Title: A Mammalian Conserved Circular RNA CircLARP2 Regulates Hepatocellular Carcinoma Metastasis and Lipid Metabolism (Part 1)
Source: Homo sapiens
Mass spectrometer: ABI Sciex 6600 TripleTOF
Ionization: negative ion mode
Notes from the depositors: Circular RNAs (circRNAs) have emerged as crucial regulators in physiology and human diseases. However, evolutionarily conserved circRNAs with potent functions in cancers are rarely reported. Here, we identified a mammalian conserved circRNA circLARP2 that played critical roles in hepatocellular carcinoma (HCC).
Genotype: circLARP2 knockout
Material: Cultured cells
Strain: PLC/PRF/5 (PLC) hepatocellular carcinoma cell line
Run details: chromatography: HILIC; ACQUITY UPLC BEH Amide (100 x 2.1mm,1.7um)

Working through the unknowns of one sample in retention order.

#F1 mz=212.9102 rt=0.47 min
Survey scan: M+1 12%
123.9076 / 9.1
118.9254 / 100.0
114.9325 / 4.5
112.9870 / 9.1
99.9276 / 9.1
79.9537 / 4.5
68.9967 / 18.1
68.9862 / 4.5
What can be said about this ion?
Reads as inorganic or metal-containing ion.

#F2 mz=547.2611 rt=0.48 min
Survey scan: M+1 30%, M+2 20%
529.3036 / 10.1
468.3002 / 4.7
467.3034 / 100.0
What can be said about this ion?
Mass differences fit SO3 to 467.3034. Candidate ion formulas, none certain: C26H45O8P2- (77% of fragment height). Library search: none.

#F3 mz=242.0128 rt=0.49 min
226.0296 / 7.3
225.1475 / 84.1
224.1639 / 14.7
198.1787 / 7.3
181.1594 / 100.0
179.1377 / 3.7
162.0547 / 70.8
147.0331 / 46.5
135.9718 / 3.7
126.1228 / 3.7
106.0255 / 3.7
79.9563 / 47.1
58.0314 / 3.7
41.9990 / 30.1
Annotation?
The ion is C9H8NO5S-. This scan alone may not settle the call.

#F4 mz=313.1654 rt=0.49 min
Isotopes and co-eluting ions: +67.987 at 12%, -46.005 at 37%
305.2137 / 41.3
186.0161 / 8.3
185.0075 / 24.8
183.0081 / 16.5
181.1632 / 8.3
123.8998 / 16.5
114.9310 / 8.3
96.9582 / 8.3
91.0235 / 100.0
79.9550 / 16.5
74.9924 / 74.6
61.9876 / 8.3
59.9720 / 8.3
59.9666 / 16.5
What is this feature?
Ion formula probably C17H27O3S-. What was isolated is the M+2 isotope of that ion.

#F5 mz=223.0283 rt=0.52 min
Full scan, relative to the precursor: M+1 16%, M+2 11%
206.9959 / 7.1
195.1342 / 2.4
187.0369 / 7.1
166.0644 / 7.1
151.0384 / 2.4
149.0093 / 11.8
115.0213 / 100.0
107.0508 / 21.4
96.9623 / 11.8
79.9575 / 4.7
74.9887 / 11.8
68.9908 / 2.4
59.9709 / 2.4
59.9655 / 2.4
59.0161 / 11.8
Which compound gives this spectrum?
Candidate ion formulas, none certain: C7H11O6S- (50% of fragment height). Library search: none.

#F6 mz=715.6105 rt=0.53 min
284.2633 / 2.8
283.2644 / 100.0 C18H35O2-
91.0409 / 5.4 C3H7O3-
Identity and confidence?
Ion formula probably C42H83O8-.

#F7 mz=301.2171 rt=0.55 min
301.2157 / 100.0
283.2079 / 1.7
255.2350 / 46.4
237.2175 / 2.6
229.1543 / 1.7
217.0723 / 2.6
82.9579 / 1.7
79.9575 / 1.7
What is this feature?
Ion formula probably C20H29O2-.

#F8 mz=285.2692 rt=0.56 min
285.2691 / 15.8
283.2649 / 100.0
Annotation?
Ion formula probably C18H35O2-. What was isolated is the M+2 isotope of that ion.
